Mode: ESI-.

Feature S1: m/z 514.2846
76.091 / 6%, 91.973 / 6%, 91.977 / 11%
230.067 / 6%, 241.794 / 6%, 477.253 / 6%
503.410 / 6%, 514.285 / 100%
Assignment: Ion formula probably C26H44NO7S-. It comes off at 4.5 min. CE 27.5.

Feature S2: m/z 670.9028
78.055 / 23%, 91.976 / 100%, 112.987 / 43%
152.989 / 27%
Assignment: Reads as inorganic or metal-containing ion. (p = 0.65). It comes off at 28.8 min. CE 27.5.

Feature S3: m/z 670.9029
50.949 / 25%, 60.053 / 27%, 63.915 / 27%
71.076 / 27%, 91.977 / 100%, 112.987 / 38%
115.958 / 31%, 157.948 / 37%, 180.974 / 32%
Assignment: Reads as inorganic or metal-containing ion. (p = 0.65). It comes off at 30.6 min. CE 27.5.

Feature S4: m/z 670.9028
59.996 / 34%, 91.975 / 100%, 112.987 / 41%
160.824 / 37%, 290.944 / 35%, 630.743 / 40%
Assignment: Reads as inorganic or metal-containing ion. (p = 0.65). It comes off at 32.5 min. CE 27.5.

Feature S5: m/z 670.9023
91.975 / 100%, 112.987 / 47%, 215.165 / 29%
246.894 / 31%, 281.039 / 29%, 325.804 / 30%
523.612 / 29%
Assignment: Reads as inorganic or metal-containing ion. (p = 0.65). It comes off at 33.5 min. CE 27.5.

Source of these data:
MS platform: Thermo Q Exactive Orbitrap
Run type: blank
Data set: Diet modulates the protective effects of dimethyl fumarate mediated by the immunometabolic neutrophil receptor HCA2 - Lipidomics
